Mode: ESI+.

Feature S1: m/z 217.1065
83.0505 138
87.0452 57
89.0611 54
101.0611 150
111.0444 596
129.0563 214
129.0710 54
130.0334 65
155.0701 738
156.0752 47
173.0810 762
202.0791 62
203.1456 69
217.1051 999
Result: Tentative composition C9H14N4NaO+. This spectrum alone may not be enough to confirm it. Elutes at 0.2 min.

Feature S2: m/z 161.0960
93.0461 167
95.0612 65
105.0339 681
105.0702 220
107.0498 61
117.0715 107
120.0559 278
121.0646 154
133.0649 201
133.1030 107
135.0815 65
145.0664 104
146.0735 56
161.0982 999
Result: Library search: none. No confident formula. Neutral losses: C2H4 to 133.0649, C4H8 to 105.0339. By mass alone: 121.0646 C8H9O+, 120.0559 C6H6N3+, 107.0498 C7H7O+, 105.0702 C8H9+. Elutes at 0.2 min.

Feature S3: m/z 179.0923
81.0711 64
93.0714 81
95.0506 77
95.0608 225 C5H7N2+ (C3H4N2O lost)
95.0869 74
105.0339 287
107.0871 85
123.0452 62
125.0609 60
135.0805 121
137.0821 999 C6H9N4+ (C2H2O lost)
138.0872 74
147.0458 121
179.0943 72 precursor
Result: Tentative composition C8H11N4O+. This scan alone may not settle the call. Elutes at 0.2 min.

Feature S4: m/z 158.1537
81.0712 86
83.0502 40 C5H7O+ (C4H13N lost)
83.0861 109 C6H11+ (C3H9NO lost)
85.0295 20
89.0603 115
95.0870 50
97.0658 20
97.1022 39 C7H13+ (C2H7NO lost)
102.0917 301 C5H12NO+ (C4H8 lost)
103.0768 72
117.0711 21
131.0868 24
139.1125 21
158.1539 999 precursor
Result: C9H20NO+; most likely C9H19NO as [M+H]+. No structure assigned. Elutes at 0.3 min.

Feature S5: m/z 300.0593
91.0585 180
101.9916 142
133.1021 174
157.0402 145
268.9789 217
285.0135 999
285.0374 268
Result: Reads as siloxane background ion. This scan alone may not settle the call. Elutes at 0.3 min.

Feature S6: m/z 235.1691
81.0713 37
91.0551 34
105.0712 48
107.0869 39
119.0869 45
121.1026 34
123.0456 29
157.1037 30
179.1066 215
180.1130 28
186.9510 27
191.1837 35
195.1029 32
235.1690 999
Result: C15H23O2+; most likely C15H22O2 as [M+H]+. No structure assigned. Elutes at 0.3 min.

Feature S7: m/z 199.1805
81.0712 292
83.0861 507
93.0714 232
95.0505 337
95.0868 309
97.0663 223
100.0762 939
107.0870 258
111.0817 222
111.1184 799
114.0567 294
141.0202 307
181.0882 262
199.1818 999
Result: Tentative composition C11H23N2O+. Another ion of the same compound would help confirm this. Elutes at 0.3 min.

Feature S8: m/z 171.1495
81.0705 74 C6H9+ (C3H10N2O lost)
83.0861 216 C6H11+ (C3H8N2O lost)
89.0715 734 C3H9N2O+ (C6H10 lost)
95.0868 66
97.0663 57
97.1026 84
107.0871 57
109.1025 48
111.0456 64
111.0821 53
113.0249 64
125.0976 49
135.1183 62
171.1492 999 precursor
Result: C9H19N2O+; most likely C9H18N2O as [M+H]+. No structure assigned. Elutes at 0.3 min.
Candidates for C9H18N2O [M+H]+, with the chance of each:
3-Cyclohexyl-1,1-dimethylurea, CN(C)C(=O)NC1CCCCC1: 0.24
1-Cyclohexyl-3-ethylurea, CCNC(=O)NC1CCCCC1: 0.05
something else: 0.71

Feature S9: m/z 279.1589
149.0233 999 C8H5O3+
150.0269 132
167.0357 55
267.0038 71
Result: Tentatively Dibutyl phthalate, CCCCOC(=O)c1ccccc1C(=O)OCCCC or a related isomer (C16H22O4, [M+H]+). Likely class: Benzene and substituted derivatives. This scan alone may not settle the call. Elutes at 0.4 min.
Candidates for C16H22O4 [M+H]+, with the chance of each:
Dibutyl phthalate, CCCCOC(=O)c1ccccc1C(=O)OCCCC: 0.58
Diisobutyl phthalate, CC(C)COC(=O)c1ccccc1C(=O)OCC(C)C: 0.10
something else: 0.32

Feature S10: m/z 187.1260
83.0504 48
83.0870 199
88.0221 999 C3H6NS+ (C6H13N lost)
95.0867 62
101.0611 122
109.1028 109
111.0456 135
113.0243 67
129.0563 43
161.1343 45
187.1264 600 precursor
Result: [M+H]+ of C9H18N2S, probably 3-cyclohexyl-1,1-dimethylthiourea, CN(C)C(=S)NC1CCCCC1. This scan alone may not settle the call. Elutes at 0.4 min.
Candidates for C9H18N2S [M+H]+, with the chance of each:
3-cyclohexyl-1,1-dimethylthiourea, CN(C)C(=S)NC1CCCCC1: 0.73
something else: 0.27

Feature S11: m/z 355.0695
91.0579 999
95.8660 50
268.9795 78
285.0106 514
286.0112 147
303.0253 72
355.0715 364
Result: Reads as siloxane background ion. Elutes at 0.4 min.

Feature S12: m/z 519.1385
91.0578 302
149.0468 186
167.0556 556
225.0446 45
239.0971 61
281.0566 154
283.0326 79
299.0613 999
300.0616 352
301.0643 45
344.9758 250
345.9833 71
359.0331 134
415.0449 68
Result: Reads as siloxane background ion. Elutes at 0.4 min.

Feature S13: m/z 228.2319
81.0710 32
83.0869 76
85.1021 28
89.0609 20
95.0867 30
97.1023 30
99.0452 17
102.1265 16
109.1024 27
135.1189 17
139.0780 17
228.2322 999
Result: Tentative composition C14H30NO+. Elutes at 0.4 min.

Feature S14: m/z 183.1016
81.0705 295 C6H9+
95.0496 568 C6H7O+ (C4H8O2 lost)
95.0859 443 C7H11+ (C3H4O3 lost)
99.0457 199
105.0338 999 C7H5O+ (C3H10O2 lost)
109.1016 333 C8H13+ (C2H2O3 lost)
123.0443 486 C7H7O2+ (C3H8O lost)
123.0822 264
125.0599 443 C7H9O2+ (C3H6O lost)
137.0969 242 C9H13O+ (CH2O2 lost)
153.0203 366
153.0545 447 C8H9O3+ (C2H6 lost)
157.0493 262
165.0936 216
Result: C10H15O3+; most likely C10H14O3 as [M+H]+. No structure assigned. Elutes at 0.5 min.

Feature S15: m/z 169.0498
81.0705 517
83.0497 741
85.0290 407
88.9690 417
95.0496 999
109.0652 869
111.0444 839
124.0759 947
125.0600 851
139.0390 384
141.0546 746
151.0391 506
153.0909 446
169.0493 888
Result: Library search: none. No confident formula. Neutral losses: CO to 141.0546, CO2 to 125.0600, C2H2O3 to 95.0496, C3H2O3 to 83.0497. By mass alone: 141.0546 C7H9O3+, 139.0390 C7H7O3+, 125.0600 C7H9O2+, 111.0444 C6H7O2+, 109.0652 C7H9O+, 95.0496 C6H7O+, 85.0290 C4H5O2+, 83.0497 C5H7O+, 81.0705 C6H9+. Elutes at 0.5 min.

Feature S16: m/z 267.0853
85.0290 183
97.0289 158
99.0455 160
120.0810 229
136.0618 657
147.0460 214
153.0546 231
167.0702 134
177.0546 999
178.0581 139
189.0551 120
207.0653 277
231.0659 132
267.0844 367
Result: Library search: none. No confident formula. Neutral losses: C2H4O2 to 207.0653. By mass alone: 153.0546 C8H9O3+, 136.0618 C5H6N5+, 120.0810 C8H10N+, 97.0289 C5H5O2+, 85.0290 C4H5O2+. Commonly read as 136.0618 (protonated adenine), 120.0810 (phenylalanine immonium), though other structures fit. Elutes at 0.5 min.

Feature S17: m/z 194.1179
87.0446 299 C4H7O2+
89.0603 231
99.0444 85 C5H7O2+ (C6H9N lost)
107.0495 70 C7H7O+ (C4H9NO lost)
108.0811 411 C7H10N+ (C4H6O2 lost)
110.0604 93 C6H8NO+ (C5H8O lost)
129.0222 64
133.0861 74
135.0442 278 C8H7O2+ (C3H9N lost)
147.0327 106
172.9910 58
173.0122 550
191.0226 499
194.1175 999 precursor
Result: C11H16NO2+; most likely C11H15NO2 as [M+H]+. No structure assigned. This scan alone may not settle the call. Elutes at 0.5 min.

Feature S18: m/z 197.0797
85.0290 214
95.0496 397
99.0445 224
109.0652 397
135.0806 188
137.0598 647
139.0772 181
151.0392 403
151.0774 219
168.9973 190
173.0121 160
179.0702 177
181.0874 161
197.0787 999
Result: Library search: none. No confident formula. Neutral losses: H2O to 179.0702, C2H4O2 to 137.0598. By mass alone: 109.0652 C7H9O+, 99.0445 C5H7O2+, 95.0496 C6H7O+, 85.0290 C4H5O2+. Elutes at 0.5 min.

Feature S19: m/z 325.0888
85.0290 96 C4H5O2+
104.1074 84
123.0444 48 C7H7O2+
150.0663 54
176.0819 53
184.0732 95
192.0767 999
193.0803 223
194.0556 56
194.0923 141
325.0893 860 precursor
Result: Tentative composition C13H18NaO8+. Elutes at 0.6 min.

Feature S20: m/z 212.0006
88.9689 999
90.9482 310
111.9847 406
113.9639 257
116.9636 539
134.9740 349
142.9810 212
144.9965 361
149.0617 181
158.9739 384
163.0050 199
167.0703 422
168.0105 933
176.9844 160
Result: Probably not a sample metabolite as such: iron adduct ion, FeC7H10NO3+. Elutes at 0.6 min.

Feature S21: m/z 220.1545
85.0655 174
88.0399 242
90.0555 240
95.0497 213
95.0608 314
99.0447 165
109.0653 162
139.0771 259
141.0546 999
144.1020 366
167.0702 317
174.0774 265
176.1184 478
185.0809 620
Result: Tentative composition C10H22NO4+. This scan alone may not settle the call. Some main peaks are unassigned, so the spectrum may be mixed. Elutes at 0.6 min.

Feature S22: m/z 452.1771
85.0290 465 C4H5O2+
97.0289 532 C5H5O2+
109.0287 430 C6H5O2+
115.0393 663 C5H7O3+
123.0443 310 C7H7O2+
127.0391 189 C6H7O3+
133.0497 518 C5H9O4+
139.0390 589 C7H7O3+
141.0546 999 C7H9O3+
145.0495 206 C6H9O4+
165.0546 294 C9H9O3+
271.1188 509 C13H19O6+
272.1216 221
291.0861 168 C15H15O6+
Result: Tentatively COc1cc(OC2OC(COC3OCC(O)(CO)C3O)C(O)C(O)C2O)ccc1O or a related isomer (C18H26O12, [M+NH4]+). Elutes at 0.6 min.

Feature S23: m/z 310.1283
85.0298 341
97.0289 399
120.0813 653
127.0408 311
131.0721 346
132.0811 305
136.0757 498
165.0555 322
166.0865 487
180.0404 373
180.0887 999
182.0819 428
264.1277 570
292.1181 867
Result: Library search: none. No confident formula. Neutral losses: H2O to 292.1181. By mass alone: 136.0757 C8H10NO+, 132.0811 C9H10N+, 120.0813 C8H10N+, 97.0289 C5H5O2+. Commonly read as 136.0757 (tyrosine immonium), 120.0813 (phenylalanine immonium), though other structures fit. Elutes at 0.6 min.

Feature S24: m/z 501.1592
120.0816 10
137.0615 28
166.0884 24
206.0584 42 C11H10O4+•
207.0660 27 C11H11O4+
219.0200 9
234.9915 8
317.0491 13 C10H14NaO10+
317.0833 188 C11H18NaO9+
318.0930 26
341.0893 10
369.1155 37 C15H22NaO9+
501.1577 999 precursor
Result: Tentatively COc1cc(OC)c(OC2OC(COC3OCC(O)(CO)C3O)C(O)C(O)C2O)c(OC)c1 or a related isomer (C20H30O13, [M+Na]+). Likely class: Organooxygen compounds. Elutes at 0.6 min.

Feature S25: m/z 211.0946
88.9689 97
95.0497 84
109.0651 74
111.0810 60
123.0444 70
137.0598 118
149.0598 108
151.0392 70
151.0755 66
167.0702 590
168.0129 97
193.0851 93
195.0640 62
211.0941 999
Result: Tentative composition C9H16NaO4+. This spectrum alone may not be enough to confirm it. Elutes at 0.6 min.

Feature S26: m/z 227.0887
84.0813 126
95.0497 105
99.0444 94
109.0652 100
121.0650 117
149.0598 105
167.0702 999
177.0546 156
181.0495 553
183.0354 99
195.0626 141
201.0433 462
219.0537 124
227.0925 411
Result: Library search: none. No confident formula. Neutral losses: CH4O to 195.0626. By mass alone: 99.0444 C5H7O2+. Elutes at 0.6 min.

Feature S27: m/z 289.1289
86.0969 91 C5H12N+
123.0442 275 C7H7O2+
127.0392 96 C6H7O3+
135.0442 266 C8H7O2+
139.0390 502 C7H7O3+
151.0393 106 C8H7O3+
163.0414 79
173.1286 75
176.1182 198 C10H14N3+
212.0706 106 C13H10NO2+ (CH7N3O lost)
230.0810 573 C13H12NO3+ (CH5N3 lost)
231.0845 103
271.1189 116 C14H15N4O2+ (H2O lost)
289.1292 999 precursor
Result: C14H17N4O3+; most likely C14H16N4O3 as [M+H]+. No structure assigned. Elutes at 0.6 min.

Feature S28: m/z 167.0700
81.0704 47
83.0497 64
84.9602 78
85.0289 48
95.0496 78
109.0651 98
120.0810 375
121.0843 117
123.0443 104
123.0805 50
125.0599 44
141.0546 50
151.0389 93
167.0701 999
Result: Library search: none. No confident formula. Neutral losses: C2H2O to 125.0599, C3H2O3 to 81.0704. By mass alone: 141.0546 C7H9O3+, 125.0599 C7H9O2+, 123.0443 C7H7O2+, 109.0651 C7H9O+, 95.0496 C6H7O+, 85.0289 C4H5O2+, 83.0497 C5H7O+, 81.0704 C6H9+. Elutes at 0.7 min.

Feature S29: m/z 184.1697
85.0290 62
93.0703 60 C7H9+ (C4H13NO lost)
95.0495 62 C6H7O+ (C5H15N lost)
97.0652 87 C6H9O+ (C5H13N lost)
98.0605 132 C5H8NO+ (C6H14 lost)
102.0917 999 C5H12NO+ (C6H10 lost)
109.0651 99
121.0650 124
125.0598 108
138.0912 63
139.0752 72
149.0597 75
166.0859 115
184.1694 218 precursor
Result: C11H22NO+; most likely C11H21NO as [M+H]+. No structure assigned. Elutes at 0.7 min.

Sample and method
Source: Homo sapiens
Mass spectrometer: Q Exactive
Preparation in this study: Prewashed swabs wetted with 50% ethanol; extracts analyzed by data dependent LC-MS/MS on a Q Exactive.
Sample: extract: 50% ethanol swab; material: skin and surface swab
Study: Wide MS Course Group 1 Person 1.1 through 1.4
